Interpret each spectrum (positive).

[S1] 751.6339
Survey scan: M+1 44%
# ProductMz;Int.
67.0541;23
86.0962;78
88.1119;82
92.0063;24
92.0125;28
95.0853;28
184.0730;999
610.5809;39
Small ions: 88.1119 C5H14N+, 86.0962 C5H12N+. RT = 20.3 min Collision energy 30.

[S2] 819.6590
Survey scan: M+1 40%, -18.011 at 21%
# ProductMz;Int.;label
60.0808;34;
86.0964;45;C5H12N+
92.0117;20;
102.1275;178;C6H16N+
124.9992;25;
184.0728;999;C5H15NO4P+
185.0758;36;
577.5159;47;C37H69O4+
Likely formula C45H88NO8P ([M+NH4]+, ion C45H92N2O8P+). Estimated probability 0.71. RT = 20.3 min Collision energy 30.

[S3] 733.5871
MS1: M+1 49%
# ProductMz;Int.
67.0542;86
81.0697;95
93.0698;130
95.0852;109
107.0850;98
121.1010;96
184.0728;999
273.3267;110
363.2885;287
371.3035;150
Tentative formulas, best first: C47H77N2O4+ (95% of fragment height). Small ions: 121.1010 C9H13+, 107.0850 C8H11+, 95.0852 C7H11+, 93.0698 C7H9+, 81.0697 C6H9+, 67.0542 C5H7+. RT = 20.4 min Collision energy 30.

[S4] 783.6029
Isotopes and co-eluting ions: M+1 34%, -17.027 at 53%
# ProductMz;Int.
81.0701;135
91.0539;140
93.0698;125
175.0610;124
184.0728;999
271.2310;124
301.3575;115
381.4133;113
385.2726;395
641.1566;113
Small ions: 93.0698 C7H9+, 91.0539 C7H7+, 81.0701 C6H9+. RT = 20.4 min Collision energy 30.

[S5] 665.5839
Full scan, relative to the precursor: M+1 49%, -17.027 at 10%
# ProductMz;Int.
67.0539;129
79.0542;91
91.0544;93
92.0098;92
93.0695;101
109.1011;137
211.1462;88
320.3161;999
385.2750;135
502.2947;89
Small ions: 109.1011 C8H13+, 93.0695 C7H9+, 91.0544 C7H7+, 79.0542 C6H7+, 67.0539 C5H7+. RT = 20.4 min Collision energy 30.

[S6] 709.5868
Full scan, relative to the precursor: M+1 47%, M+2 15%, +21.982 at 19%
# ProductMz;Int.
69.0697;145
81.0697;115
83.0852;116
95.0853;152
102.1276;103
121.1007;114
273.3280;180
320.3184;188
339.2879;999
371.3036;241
Tentative formulas, best first: C45H77N2O4+ (84% of fragment height). If C45H77N2O4+: fragment formulas: 371.3036 C24H39N2O+, 339.2879 C21H39O3+, 121.1007 C9H13+, 102.1276 C6H16N+, 95.0853 C7H11+, 83.0852 C6H11+, 81.0697 C6H9+, 69.0697 C5H9+. RT = 20.5 min Collision energy 30.

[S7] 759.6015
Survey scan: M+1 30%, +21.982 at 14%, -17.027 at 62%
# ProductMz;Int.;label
67.0541;359;C5H7+
81.0697;351;C6H9+
92.0096;362;
93.0700;312;C7H9+
119.0854;332;C9H11+
184.0729;412;C5H15NO4P+
203.1799;436;C15H23+
301.3597;579;
361.2726;999;C23H37O3+
399.3358;640;C26H43N2O+
Ion formula probably C42H84N2O7P+. Another ion of the same compound would help confirm this. Estimated probability 0.61. RT = 20.6 min Collision energy 30.

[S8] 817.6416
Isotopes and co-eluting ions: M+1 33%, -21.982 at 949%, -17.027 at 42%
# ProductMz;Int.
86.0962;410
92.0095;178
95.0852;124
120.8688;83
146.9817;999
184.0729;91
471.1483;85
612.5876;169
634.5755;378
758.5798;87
Ion formula probably C45H90N2O8P+. This scan alone may not settle the call. RT = 20.6 min Collision energy 30.

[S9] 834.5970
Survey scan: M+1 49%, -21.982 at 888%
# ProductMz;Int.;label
71.0854;85;C5H11+
86.0961;537;C5H12N+
95.0855;64;C7H11+
146.9813;999;C2H5NaO4P+
184.0732;88;
341.3029;116;
491.2549;60;
629.5520;78;
651.5291;959;
775.5184;99;
Likely formula C46H86NO8P ([M+Na]+, ion C46H86NNaO8P+). Estimated probability 0.80. RT = 20.6 min Collision energy 30.

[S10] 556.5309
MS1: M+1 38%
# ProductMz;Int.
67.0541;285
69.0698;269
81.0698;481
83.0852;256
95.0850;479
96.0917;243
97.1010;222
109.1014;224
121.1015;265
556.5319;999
Tentative formulas, best first: C34H70NO4+ (77% of fragment height). If C34H70NO4+: fragment formulas: 121.1015 C9H13+, 109.1014 C8H13+, 97.1010 C7H13+, 95.0850 C7H11+, 83.0852 C6H11+, 81.0698 C6H9+, 69.0698 C5H9+, 67.0541 C5H7+. RT = 20.6 min Collision energy 30.

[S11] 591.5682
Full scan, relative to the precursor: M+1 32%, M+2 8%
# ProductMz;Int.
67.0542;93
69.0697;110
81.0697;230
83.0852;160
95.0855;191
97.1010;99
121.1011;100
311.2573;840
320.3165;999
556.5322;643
Small ions: 121.1011 C9H13+, 97.1010 C7H13+, 95.0855 C7H11+, 83.0852 C6H11+, 81.0697 C6H9+, 69.0697 C5H9+, 67.0542 C5H7+. RT = 20.6 min Collision energy 30.

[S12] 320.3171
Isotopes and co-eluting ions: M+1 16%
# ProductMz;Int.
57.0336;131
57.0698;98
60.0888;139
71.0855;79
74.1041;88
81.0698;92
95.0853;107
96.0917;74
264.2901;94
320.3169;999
Small ions: 95.0853 C7H11+, 81.0698 C6H9+, 71.0855 C5H11+, 57.0698 C4H9+, 57.0336 C3H5O+. RT = 20.7 min Collision energy 30.

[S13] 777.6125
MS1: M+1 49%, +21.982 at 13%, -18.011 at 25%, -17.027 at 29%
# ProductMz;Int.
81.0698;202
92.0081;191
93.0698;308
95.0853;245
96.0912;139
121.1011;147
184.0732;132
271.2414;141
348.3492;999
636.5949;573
Small ions: 121.1011 C9H13+, 95.0853 C7H11+, 93.0698 C7H9+, 81.0698 C6H9+. RT = 20.7 min Collision energy 30.

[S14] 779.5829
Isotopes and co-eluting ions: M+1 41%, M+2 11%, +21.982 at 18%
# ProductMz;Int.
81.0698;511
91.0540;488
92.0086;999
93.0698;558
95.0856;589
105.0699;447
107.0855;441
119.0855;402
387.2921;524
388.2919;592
Small ions: 119.0855 C9H11+, 107.0855 C8H11+, 105.0699 C8H9+, 95.0856 C7H11+, 93.0698 C7H9+, 91.0540 C7H7+, 81.0698 C6H9+. RT = 20.7 min Collision energy 30.

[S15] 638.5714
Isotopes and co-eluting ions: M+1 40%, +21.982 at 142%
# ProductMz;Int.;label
71.0490;90;C4H7O+
81.0698;84;C6H9+
88.1118;514;
92.0094;257;
102.1274;999;
121.1010;123;C9H13+
310.3068;96;
367.2839;215;C22H39O4+
381.3012;117;
395.3155;107;C24H43O4+
Ion formula probably C39H76NO5+. Estimated probability 0.78. RT = 20.9 min Collision energy 30.

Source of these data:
Source: Mus musculus
Acquired on: Thermo Q Exactive Orbitrap
Preparation in this study: Modified Folch extraction (methanol/chloroform/water 5:5:2) with internal standards; UHPLC on Accucore C30 column, Q Exactive Orbitrap, positive mode, full MS 200-2000 m/z with data-dependent MS2.
This injection: genotype: Bckdha knockout; cobalamin: 500 nM; strain: 3T3-L1; dose: 100 uM; material: differentiated adipocytes (cultured cells); time: 96 h; treatment: iso-FA 16:0[D7] tracer
Dataset: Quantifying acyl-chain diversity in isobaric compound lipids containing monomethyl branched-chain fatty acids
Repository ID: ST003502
